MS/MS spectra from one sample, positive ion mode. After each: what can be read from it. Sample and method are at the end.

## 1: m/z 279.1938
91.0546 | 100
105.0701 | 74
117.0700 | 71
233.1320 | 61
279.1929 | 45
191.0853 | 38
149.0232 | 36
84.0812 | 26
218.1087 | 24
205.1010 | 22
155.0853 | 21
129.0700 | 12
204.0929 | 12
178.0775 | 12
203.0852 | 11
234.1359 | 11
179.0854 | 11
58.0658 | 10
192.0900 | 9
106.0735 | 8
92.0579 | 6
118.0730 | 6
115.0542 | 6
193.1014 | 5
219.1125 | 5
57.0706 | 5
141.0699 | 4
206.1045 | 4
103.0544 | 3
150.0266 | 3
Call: Low-mass fragments fit 117.0700 C9H9+, 105.0701 C8H9+, 84.0812 C5H10N+, 58.0658 C3H8N+. Commonly read as 84.0812 (lysine or pipecolate immonium), though other structures fit. Observed at 186 s.

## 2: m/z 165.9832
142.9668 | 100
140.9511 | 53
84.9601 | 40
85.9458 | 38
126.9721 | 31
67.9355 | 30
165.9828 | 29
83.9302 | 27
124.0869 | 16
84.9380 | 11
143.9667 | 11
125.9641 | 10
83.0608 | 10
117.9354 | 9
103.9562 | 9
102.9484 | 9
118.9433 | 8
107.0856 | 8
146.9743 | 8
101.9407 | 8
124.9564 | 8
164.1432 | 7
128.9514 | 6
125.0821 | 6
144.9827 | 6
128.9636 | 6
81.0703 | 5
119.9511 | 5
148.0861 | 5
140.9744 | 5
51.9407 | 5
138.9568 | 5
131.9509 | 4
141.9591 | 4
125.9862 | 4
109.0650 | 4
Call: Reads as inorganic or metal-containing ion. A better scan would help confirm this. Estimated probability 0.78. Observed at 190 s.

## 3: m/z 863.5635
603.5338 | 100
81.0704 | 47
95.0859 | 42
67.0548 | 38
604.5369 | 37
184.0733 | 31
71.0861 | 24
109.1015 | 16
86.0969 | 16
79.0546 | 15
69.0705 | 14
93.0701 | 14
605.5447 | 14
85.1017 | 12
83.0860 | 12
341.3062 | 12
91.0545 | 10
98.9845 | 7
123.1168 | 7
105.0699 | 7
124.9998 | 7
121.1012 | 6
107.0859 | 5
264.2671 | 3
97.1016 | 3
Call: Low-mass fragments fit 123.1168 C9H15+, 121.1012 C9H13+, 109.1015 C8H13+, 105.0699 C8H9+, 95.0859 C7H11+, 93.0701 C7H9+, 91.0545 C7H7+, 86.0969 C5H12N+, 85.1017 C6H13+, 83.0860 C6H11+, 81.0704 C6H9+, 79.0546 C6H7+, 71.0861 C5H11+, 69.0705 C5H9+, 67.0548 C5H7+. Observed at 191 s.

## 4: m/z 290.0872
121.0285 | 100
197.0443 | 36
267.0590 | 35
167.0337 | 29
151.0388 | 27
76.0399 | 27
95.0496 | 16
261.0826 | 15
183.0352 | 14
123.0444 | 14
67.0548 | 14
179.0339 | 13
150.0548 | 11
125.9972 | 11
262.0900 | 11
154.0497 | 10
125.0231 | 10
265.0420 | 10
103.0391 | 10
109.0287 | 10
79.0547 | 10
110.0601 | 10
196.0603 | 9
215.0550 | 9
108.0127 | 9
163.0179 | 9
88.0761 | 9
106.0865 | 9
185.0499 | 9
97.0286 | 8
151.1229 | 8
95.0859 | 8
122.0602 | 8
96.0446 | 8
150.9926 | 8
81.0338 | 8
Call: C11H16NO8+; most likely C11H15NO8 as [M+H]+. No structure assigned. Estimated probability 0.84. Observed at 192 s.
Fragment ions: 215.0550 C9H11O6+ (C2H5NO2 lost) | 197.0443 C9H9O5+ (C2H7NO3 lost) | 196.0603 C9H10NO4+ (C2H6O4 lost) | 179.0339 C9H7O4+ (C2H9NO4 lost) | 167.0337 C8H7O4+ (C3H9NO4 lost) | 154.0497 C7H8NO3+ (C4H8O5 lost) | 151.0388 C8H7O3+ (C3H9NO5 lost) | 150.0548 C8H8NO2+ (C3H8O6 lost) | 125.0231 C6H5O3+ (C5H11NO5 lost) | 123.0444 C7H7O2+ (C4H9NO6 lost) | 122.0602 C7H8NO+ (C4H8O7 lost) | 121.0285 C7H5O2+ (C4H11NO6 lost) | 110.0601 C6H8NO+ (C5H8O7 lost) | 109.0287 C6H5O2+ (C5H11NO6 lost) | 106.0865 C4H12NO2+ (C7H4O6 lost) | 103.0391 C4H7O3+ (C7H9NO5 lost) | 97.0286 C5H5O2+ (C6H11NO6 lost) | 96.0446 C5H6NO+ (C6H10O7 lost) | 95.0859 C7H11+ (C4H5NO8 lost) | 95.0496 C6H7O+ (C5H9NO7 lost) | 88.0761 C4H10NO+ | 81.0338 C5H5O+ | 79.0547 C6H7+ | 76.0399 C2H6NO2+ | 67.0548 C5H7+

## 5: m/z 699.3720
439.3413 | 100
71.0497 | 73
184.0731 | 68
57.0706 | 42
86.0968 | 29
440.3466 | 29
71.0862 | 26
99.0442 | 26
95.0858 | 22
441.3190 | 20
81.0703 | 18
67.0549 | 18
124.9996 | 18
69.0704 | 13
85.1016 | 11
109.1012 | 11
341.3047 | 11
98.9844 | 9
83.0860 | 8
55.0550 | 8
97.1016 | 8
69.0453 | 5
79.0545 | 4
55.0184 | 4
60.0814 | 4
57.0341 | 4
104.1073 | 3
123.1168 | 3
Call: Ranked ion formulas (unconfirmed): C41H49F2N4O4+ (88% of fragment height). Low-mass fragments fit 109.1012 C8H13+, 99.0442 C5H7O2+, 97.1016 C7H13+, 95.0858 C7H11+, 86.0968 C5H12N+, 85.1016 C6H13+, 83.0860 C6H11+, 81.0703 C6H9+, 71.0862 C5H11+, 71.0497 C4H7O+, 69.0704 C5H9+, 69.0453 C3H5N2+, 67.0549 C5H7+. Observed at 195 s.

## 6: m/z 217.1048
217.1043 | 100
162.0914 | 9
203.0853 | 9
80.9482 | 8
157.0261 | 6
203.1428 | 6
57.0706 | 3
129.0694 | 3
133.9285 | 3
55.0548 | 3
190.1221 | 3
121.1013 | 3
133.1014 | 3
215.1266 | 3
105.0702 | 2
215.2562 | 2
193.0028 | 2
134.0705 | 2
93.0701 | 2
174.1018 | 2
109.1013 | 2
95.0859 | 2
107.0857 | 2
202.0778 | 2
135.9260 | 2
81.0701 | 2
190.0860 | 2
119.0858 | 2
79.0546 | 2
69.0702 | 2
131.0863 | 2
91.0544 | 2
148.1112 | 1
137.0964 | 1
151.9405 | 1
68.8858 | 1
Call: Low-mass fragments fit 133.1014 C10H13+, 131.0863 C10H11+, 119.0858 C9H11+, 107.0857 C8H11+, 105.0702 C8H9+, 93.0701 C7H9+, 91.0544 C7H7+, 81.0701 C6H9+, 79.0546 C6H7+, 55.0548 C4H7+. Commonly read as 91.0544 (benzyl or tropylium), though other structures fit. Observed at 196 s.

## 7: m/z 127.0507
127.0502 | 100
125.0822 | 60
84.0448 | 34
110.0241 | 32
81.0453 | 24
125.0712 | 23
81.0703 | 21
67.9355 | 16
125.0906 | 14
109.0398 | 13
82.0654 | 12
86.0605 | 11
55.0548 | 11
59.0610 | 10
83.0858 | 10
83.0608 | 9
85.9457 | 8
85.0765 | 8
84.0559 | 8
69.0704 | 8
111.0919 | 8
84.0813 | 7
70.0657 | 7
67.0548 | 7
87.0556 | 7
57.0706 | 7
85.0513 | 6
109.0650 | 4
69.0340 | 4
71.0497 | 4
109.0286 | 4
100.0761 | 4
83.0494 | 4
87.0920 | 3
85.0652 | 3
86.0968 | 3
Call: C5H7N2O2+; most likely C5H6N2O2 as [M+H]+. No structure assigned. Observed at 197 s.

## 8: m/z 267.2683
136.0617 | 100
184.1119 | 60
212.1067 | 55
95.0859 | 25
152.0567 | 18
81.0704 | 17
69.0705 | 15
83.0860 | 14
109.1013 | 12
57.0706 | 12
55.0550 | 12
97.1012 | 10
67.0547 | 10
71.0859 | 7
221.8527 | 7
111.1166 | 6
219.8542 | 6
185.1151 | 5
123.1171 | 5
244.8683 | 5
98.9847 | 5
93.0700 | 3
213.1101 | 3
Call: Ion formula C18H35O+; adduct and structure open. Some main peaks are unassigned, so the spectrum may be mixed. Observed at 197 s.

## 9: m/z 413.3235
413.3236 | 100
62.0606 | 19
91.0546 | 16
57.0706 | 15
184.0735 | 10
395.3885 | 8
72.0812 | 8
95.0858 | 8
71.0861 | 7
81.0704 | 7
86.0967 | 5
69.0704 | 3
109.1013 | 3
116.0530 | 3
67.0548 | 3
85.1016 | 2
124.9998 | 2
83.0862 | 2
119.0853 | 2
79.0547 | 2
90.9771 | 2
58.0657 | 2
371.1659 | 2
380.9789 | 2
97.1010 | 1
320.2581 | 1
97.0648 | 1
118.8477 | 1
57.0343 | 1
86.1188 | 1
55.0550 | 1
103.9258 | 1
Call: Low-mass fragments fit 119.0853 C9H11+, 109.1013 C8H13+, 97.1010 C7H13+, 97.0648 C6H9O+, 95.0858 C7H11+, 91.0546 C7H7+, 86.0967 C5H12N+, 85.1016 C6H13+, 83.0862 C6H11+, 81.0704 C6H9+, 79.0547 C6H7+, 72.0812 C4H10N+, 71.0861 C5H11+, 69.0704 C5H9+, 67.0548 C5H7+, 62.0606 C2H8NO+, 58.0657 C3H8N+. Commonly read as 91.0546 (benzyl or tropylium), though other structures fit. Observed at 197 s.

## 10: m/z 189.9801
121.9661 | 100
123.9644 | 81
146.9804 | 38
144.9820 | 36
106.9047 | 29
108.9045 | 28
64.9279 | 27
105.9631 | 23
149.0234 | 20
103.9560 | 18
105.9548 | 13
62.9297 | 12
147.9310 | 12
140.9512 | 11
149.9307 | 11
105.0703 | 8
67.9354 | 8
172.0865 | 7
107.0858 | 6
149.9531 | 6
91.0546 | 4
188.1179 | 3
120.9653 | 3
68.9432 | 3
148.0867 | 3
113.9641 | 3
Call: Reads as inorganic or metal-containing ion. Estimated probability 0.65. Observed at 198 s.

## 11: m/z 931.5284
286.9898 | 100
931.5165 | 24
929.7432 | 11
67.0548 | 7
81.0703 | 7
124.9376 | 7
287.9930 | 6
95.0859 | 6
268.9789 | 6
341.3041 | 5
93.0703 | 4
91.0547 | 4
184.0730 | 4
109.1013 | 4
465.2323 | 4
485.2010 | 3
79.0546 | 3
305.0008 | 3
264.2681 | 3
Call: Low-mass fragments fit 95.0859 C7H11+, 81.0703 C6H9+, 67.0548 C5H7+. Observed at 200 s.

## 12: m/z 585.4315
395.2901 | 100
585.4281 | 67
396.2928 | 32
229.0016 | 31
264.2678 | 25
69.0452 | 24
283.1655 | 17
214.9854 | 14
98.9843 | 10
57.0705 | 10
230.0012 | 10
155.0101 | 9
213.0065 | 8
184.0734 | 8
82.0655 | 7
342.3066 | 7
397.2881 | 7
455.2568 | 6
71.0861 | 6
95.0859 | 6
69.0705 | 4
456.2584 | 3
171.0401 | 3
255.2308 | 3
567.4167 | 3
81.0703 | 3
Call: Low-mass fragments fit 95.0859 C7H11+, 82.0655 C5H8N+, 71.0861 C5H11+, 69.0452 C3H5N2+, 57.0705 C4H9+. Observed at 203 s.

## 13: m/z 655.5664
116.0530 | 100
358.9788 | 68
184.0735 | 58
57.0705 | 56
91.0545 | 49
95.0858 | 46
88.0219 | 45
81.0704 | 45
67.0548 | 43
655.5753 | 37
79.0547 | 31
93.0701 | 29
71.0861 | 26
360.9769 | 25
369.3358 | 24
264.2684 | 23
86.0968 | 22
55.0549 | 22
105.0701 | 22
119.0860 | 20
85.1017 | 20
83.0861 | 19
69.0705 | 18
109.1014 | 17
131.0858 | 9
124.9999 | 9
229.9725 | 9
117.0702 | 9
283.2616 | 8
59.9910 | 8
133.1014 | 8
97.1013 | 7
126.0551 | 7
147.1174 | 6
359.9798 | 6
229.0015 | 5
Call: Low-mass fragments fit 147.1174 C11H15+, 133.1014 C10H13+, 131.0858 C10H11+, 126.0551 C6H8NO2+, 119.0860 C9H11+, 117.0702 C9H9+, 109.1014 C8H13+, 105.0701 C8H9+, 97.1013 C7H13+, 95.0858 C7H11+, 93.0701 C7H9+, 91.0545 C7H7+, 86.0968 C5H12N+, 85.1017 C6H13+, 83.0861 C6H11+, 81.0704 C6H9+, 79.0547 C6H7+, 71.0861 C5H11+, 69.0705 C5H9+, 67.0548 C5H7+, 57.0705 C4H9+, 55.0549 C4H7+. Commonly read as 91.0545 (benzyl or tropylium), though other structures fit. Observed at 205 s.

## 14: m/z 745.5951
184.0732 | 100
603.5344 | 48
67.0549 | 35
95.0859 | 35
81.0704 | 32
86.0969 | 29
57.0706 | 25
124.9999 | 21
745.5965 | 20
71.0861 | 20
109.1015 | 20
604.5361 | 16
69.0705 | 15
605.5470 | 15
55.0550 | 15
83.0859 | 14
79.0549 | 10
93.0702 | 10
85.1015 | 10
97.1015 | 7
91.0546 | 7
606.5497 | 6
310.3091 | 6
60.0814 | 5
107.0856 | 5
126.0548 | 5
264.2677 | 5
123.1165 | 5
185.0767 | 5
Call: Low-mass fragments fit 109.1015 C8H13+, 107.0856 C8H11+, 97.1015 C7H13+, 95.0859 C7H11+, 93.0702 C7H9+, 91.0546 C7H7+, 86.0969 C5H12N+, 85.1015 C6H13+, 83.0859 C6H11+, 81.0704 C6H9+, 79.0549 C6H7+, 71.0861 C5H11+, 69.0705 C5H9+, 67.0549 C5H7+, 60.0814 C3H10N+. Observed at 206 s.

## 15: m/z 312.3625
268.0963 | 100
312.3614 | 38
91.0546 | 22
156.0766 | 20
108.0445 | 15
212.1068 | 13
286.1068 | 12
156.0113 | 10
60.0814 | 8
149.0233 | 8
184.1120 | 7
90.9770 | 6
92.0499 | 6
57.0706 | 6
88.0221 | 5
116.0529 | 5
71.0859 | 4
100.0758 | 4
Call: Ion formula C21H46N+; adduct and structure open. A better scan would help confirm this. Some main peaks are unassigned, so the spectrum may be mixed. Observed at 208 s.

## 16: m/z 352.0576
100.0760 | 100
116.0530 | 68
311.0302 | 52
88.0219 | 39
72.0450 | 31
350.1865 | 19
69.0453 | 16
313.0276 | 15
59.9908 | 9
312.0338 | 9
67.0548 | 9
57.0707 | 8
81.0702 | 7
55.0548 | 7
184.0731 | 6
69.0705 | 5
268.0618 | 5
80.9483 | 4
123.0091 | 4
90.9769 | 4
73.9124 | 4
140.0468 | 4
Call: Ranked ion formulas (unconfirmed): C15H12F2N3O3S+ (69% of fragment height); C18H14N3OS2+ (69% of fragment height). Assuming C15H12F2N3O3S+: assigned ions: 311.0302 C13H9F2N2O3S+, 88.0219 C3H6NS+, 81.0702 C6H9+, 72.0450 C3H6NO+, 69.0705 C5H9+, 69.0453 C3H5N2+, 67.0548 C5H7+, 59.9908 CH2NS+, 55.0548 C4H7+. Observed at 208 s.

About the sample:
Instrument: Q Exactive Plus
Method: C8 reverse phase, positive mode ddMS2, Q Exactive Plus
Run type: standard
Data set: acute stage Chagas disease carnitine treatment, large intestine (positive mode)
